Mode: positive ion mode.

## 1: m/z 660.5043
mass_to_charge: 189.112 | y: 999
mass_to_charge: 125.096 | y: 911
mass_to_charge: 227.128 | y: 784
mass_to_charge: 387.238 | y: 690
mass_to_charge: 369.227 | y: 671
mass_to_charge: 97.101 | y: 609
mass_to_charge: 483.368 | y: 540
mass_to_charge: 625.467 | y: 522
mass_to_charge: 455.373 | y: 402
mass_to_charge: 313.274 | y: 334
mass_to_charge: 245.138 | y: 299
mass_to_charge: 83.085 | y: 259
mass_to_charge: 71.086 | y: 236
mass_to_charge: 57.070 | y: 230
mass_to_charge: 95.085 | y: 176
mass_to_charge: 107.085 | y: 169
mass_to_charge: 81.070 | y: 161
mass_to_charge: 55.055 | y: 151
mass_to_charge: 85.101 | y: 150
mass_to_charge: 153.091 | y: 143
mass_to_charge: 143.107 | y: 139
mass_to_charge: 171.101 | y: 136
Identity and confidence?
Losses from the precursor: H2O + NH3 to 625.467. Ion formula probably C36H70NO9+. It comes off at 548 s.

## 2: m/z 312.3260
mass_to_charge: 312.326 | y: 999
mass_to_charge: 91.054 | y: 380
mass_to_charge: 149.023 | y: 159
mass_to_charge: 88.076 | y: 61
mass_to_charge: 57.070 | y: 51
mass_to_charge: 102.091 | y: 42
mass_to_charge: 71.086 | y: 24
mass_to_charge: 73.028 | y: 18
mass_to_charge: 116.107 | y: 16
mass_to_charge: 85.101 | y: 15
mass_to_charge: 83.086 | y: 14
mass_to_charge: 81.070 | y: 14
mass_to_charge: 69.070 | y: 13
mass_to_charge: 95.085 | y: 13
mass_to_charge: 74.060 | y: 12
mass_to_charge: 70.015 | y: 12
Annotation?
Ion formula probably C20H42NO+. It comes off at 551 s.

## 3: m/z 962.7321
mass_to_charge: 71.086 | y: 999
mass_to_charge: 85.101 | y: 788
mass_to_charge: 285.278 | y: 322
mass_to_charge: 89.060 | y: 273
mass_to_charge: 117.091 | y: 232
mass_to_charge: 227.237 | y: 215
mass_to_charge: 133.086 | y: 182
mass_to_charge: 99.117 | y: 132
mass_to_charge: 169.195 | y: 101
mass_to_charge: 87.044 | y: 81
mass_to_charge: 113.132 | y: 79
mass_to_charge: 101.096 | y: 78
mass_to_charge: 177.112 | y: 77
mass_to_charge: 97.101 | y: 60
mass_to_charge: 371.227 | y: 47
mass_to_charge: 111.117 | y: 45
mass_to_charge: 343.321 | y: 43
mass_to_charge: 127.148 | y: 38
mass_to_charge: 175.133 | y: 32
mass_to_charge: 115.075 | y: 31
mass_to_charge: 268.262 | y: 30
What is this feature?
Fragments with one fitting formula: 89.060 C4H9O2+, 85.101 C6H13+, 71.086 C5H11+. Often a marker: 89.060 (polyethylene glycol unit); isomers are possible. No confident formula. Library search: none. It comes off at 554 s.

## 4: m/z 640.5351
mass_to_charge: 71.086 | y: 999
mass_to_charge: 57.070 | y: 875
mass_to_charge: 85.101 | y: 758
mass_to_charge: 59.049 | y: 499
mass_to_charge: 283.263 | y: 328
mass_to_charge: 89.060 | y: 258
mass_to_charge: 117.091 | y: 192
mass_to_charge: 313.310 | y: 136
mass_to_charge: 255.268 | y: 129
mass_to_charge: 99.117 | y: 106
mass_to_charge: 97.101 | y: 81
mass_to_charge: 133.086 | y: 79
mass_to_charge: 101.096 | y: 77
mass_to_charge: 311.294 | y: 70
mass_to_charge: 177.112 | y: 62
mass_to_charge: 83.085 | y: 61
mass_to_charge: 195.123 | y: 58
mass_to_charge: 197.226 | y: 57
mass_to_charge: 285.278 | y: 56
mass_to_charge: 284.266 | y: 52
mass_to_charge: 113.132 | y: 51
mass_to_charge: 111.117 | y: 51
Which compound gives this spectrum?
Tentatively CCCCCCCCCCCCOCC(C)OCC(C)OCC(C)OCC(C)OCC(C)OCC(C)OCCOCCO or a related isomer (C34H70O9, [M+NH4]+). Class: Organooxygen compounds. It comes off at 555 s.
Ranked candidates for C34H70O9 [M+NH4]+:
  0.14 CCCCCCCCCCCCOCC(C)OCC(C)OCC(C)OCC(C)OCC(C)OCC(C)OCCOCCO
  0.05 CCCCCCCCCCOCC(C)OCC(C)OCC(C)OCC(C)OCC(C)OCC(C)OCC(C)OCC(C)O (in silico)
  0.04 CCCCCCCCCCCCCOCC(C)OCC(C)OCC(C)OCC(C)OCC(C)OCCOCCOCCO
  0.77 other

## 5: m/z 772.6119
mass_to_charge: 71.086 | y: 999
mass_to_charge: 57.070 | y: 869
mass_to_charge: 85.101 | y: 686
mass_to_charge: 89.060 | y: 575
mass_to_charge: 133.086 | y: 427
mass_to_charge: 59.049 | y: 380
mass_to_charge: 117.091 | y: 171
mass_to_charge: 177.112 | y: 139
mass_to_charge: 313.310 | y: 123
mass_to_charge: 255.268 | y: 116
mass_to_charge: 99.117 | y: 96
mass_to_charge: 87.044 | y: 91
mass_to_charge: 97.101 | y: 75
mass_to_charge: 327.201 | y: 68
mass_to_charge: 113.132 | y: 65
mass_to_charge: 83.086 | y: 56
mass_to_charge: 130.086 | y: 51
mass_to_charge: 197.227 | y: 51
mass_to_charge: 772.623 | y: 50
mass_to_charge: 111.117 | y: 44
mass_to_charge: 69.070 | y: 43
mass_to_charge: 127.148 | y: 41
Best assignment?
Tentatively CCCCCCCCCCCCCCCCCCOCCOCCOCCOCCOCCOCCOCCOCCOCCOCCOCCO or a related isomer (C40H82O12, [M+NH4]+). Class: Organooxygen compounds. It comes off at 555 s.
Ranked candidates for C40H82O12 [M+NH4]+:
  0.30 CCCCCCCCCCCCCOCC(C)OCC(C)OCC(C)OCC(C)OCC(C)OCCOCCOCCOCCOCCOCCO
  0.04 CCCCCCCCCCCCOCC(C)OCC(C)OCC(C)OCC(C)OCC(C)OCC(C)OCCOCCOCCOCCOCCO
  0.03 CCCCCCCCCCCCCCCCCCOCCOCCOCCOCCOCCOCCOCCOCCOCCOCCOCCO
  0.03 CCCCCCCCCCCCCCOCC(C)OCC(C)OCC(C)OCC(C)OCCOCCOCCOCCOCCOCCOCCO (in silico)
  0.60 other

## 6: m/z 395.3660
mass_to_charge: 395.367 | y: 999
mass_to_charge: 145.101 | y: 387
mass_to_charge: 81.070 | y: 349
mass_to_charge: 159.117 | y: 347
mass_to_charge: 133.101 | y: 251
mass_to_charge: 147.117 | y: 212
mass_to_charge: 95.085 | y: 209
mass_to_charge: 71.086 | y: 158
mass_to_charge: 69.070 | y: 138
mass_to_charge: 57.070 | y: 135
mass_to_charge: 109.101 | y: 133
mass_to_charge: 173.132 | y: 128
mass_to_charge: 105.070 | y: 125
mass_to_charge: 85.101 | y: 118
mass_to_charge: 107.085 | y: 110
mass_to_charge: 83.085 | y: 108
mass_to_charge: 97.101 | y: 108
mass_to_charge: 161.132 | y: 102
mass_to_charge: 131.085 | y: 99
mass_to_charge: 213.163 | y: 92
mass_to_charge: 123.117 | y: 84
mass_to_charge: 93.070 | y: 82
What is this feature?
C29H47+; most likely C29H50O2 as [M+H-2H2O]+. No structure assigned. Class: Steroids and steroid derivatives. It comes off at 556 s.

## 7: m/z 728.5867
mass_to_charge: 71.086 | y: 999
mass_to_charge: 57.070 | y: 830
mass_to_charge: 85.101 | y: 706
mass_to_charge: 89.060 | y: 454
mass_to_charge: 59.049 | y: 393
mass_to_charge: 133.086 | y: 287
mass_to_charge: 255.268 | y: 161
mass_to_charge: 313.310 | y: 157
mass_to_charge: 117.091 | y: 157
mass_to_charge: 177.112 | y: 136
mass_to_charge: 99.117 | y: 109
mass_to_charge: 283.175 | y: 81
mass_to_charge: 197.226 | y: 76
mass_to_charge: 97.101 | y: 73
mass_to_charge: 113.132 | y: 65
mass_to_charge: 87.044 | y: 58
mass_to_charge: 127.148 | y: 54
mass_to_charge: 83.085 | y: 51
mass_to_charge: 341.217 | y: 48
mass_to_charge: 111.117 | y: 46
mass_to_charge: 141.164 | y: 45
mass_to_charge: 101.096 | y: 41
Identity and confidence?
Tentatively CCCCCCCCCCCCCOCC(C)OCC(C)OCC(C)OCC(C)OCC(C)OCCOCCOCCOCCOCCO or a related isomer (C38H78O11, [M+NH4]+). Class: Organooxygen compounds. It comes off at 556 s.
Ranked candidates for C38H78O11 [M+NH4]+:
  0.24 CCCCCCCCCCCCCOCC(C)OCC(C)OCC(C)OCC(C)OCC(C)OCCOCCOCCOCCOCCO
  0.09 CCCCCCCCCCCCOCC(C)OCC(C)OCC(C)OCC(C)OCC(C)OCC(C)OCCOCCOCCOCCO
  0.04 CCCCCCCCCCCCCCOCC(C)OCC(C)OCC(C)OCC(C)OCCOCCOCCOCCOCCOCCO
  0.63 other

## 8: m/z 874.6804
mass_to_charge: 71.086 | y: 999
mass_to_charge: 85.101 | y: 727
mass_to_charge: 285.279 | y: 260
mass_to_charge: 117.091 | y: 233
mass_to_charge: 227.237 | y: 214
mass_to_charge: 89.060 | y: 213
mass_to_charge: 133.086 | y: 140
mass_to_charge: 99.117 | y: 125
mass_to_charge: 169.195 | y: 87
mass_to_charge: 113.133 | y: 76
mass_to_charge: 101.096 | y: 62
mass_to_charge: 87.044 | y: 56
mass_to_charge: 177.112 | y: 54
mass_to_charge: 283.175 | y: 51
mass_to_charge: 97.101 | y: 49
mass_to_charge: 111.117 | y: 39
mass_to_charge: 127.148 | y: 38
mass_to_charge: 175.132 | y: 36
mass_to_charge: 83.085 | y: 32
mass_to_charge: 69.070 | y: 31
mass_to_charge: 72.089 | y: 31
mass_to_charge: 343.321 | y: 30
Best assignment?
C45H96NO14+; most likely C45H92O14 as [M+NH4]+. No structure assigned. Class: Organooxygen compounds. It comes off at 557 s.

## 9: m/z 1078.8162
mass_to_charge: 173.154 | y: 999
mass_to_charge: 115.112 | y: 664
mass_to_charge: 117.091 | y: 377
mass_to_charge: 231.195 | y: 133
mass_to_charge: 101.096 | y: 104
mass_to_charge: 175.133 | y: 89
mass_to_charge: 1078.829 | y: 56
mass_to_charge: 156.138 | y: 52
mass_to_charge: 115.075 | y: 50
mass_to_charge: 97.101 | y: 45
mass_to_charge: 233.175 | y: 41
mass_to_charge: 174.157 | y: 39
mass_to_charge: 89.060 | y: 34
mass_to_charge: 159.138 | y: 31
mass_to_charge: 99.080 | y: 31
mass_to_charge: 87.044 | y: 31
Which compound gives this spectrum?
Fragments with one fitting formula: 173.154 C10H21O2+, 117.091 C6H13O2+, 115.112 C7H15O+. No confident formula. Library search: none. It comes off at 557 s.

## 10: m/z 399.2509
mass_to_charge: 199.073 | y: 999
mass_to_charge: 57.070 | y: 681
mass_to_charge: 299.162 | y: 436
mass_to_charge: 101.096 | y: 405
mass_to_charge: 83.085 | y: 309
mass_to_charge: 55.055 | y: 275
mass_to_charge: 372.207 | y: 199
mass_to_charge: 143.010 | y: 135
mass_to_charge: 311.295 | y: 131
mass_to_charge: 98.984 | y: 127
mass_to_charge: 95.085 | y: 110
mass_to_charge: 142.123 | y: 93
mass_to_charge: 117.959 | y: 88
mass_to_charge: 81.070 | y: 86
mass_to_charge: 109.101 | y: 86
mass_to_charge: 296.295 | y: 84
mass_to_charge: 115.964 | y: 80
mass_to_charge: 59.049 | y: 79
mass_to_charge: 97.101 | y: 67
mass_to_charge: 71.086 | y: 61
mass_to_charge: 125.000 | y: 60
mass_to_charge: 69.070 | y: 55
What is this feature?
[M+H]+ of C18H39O7P, probably Tri(butoxyethyl)phosphate, CCCCOCCOP(=O)(OCCOCCCC)OCCOCCCC. Class: Organic phosphoric acids and derivatives. It comes off at 557 s.
Ranked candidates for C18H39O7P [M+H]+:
  0.76 Tri(butoxyethyl)phosphate, CCCCOCCOP(=O)(OCCOCCCC)OCCOCCCC
  0.24 other

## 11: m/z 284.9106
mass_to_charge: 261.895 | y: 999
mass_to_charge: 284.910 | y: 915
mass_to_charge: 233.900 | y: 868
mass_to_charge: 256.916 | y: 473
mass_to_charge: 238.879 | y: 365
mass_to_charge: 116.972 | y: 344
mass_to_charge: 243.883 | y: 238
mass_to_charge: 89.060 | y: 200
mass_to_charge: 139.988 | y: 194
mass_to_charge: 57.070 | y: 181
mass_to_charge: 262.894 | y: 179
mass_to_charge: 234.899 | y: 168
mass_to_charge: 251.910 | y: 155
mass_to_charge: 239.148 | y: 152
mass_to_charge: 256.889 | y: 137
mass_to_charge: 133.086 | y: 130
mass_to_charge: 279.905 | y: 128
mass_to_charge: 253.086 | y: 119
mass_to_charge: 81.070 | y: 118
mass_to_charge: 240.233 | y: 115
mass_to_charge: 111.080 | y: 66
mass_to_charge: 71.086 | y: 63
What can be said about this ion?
Likely inorganic or metal-containing ion. It comes off at 559 s.

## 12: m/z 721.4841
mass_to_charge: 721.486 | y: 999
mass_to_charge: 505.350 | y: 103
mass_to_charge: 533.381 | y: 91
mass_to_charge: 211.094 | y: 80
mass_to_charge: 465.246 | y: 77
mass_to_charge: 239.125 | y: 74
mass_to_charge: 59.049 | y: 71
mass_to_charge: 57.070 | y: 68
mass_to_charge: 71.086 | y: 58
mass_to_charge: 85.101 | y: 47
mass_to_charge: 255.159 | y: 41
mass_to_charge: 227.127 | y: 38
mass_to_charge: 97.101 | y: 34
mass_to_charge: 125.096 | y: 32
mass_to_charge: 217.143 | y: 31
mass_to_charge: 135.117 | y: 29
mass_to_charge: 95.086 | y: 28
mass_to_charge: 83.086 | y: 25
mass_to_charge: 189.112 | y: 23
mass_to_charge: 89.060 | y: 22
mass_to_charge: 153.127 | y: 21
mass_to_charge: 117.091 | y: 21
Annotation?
Ion formula probably C39H70NaO10+. It comes off at 559 s.

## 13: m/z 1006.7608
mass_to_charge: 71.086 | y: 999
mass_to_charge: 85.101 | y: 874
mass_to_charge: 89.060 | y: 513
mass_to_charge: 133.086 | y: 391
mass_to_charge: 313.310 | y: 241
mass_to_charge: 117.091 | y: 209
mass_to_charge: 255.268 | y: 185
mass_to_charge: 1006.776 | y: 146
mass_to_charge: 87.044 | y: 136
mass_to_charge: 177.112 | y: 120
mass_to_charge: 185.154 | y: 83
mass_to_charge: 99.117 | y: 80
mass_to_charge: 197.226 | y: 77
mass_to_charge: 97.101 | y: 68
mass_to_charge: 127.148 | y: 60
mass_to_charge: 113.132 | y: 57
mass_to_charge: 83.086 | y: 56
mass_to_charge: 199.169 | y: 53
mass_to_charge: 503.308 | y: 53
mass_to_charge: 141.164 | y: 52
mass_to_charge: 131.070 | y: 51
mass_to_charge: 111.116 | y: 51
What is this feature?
Fragments with one fitting formula: 89.060 C4H9O2+, 85.101 C6H13+, 71.086 C5H11+. Often a marker: 89.060 (polyethylene glycol unit); isomers are possible. No confident formula. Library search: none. It comes off at 560 s.

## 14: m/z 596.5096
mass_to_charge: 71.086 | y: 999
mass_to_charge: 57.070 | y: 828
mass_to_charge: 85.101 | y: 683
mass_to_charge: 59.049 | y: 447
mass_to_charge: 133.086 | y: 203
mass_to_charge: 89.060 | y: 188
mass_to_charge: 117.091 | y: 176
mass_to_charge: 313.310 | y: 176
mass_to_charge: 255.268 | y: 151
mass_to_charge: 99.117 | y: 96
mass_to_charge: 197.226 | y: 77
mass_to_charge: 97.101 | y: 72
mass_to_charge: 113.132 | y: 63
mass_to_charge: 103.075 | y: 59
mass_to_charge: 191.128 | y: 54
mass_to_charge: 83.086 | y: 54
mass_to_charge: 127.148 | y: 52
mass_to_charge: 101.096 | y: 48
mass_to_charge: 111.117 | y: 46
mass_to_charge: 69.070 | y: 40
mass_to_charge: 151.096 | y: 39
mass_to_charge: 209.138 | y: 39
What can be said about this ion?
Tentatively CCCCCCCCCCCCCOCC(C)OCC(C)OCC(C)OCC(C)OCC(C)OCCOCCO or a related isomer (C32H66O8, [M+NH4]+). Class: Organooxygen compounds. It comes off at 561 s.
Ranked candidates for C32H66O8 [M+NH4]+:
  0.25 CCCCCCCCCCCCCOCC(C)OCC(C)OCC(C)OCC(C)OCC(C)OCCOCCO
  0.03 CCCCCCCCCCCCCCOCC(C)OCC(C)OCC(C)OCC(C)OCCOCCOCCO
  0.72 other

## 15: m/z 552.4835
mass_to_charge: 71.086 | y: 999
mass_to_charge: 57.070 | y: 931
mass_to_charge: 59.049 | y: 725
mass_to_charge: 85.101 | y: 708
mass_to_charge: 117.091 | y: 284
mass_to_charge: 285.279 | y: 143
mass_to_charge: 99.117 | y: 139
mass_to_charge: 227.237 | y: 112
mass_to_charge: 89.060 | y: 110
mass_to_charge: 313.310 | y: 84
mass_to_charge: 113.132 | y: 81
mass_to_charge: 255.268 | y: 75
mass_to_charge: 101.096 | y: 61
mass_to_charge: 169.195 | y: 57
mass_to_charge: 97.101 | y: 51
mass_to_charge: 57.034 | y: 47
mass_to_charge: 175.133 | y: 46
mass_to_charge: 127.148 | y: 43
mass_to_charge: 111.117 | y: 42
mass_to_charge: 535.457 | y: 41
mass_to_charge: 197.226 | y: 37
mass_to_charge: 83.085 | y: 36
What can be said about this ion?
C30H66NO7+; most likely C30H62O7 as [M+NH4]+. No structure assigned. Class: Organooxygen compounds. It comes off at 561 s.
Ranked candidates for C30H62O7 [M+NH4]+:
  0.38 CCCCCCCCCCCCOCC(C)OCC(C)OCC(C)OCC(C)OCC(C)OCC(C)O
  0.05 CCCCCCCCCCCCCCCOCC(C)OCC(C)OCC(C)OCCOCCOCCO
  0.57 other

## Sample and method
Source given for the study: built environment
MS platform: Q Exactive
Sample: extract: 50% ethanol; setting: office building; method: C18 positive ESI Q Exactive Plus; material: metal surface swab; surface location: garbage_can
Title: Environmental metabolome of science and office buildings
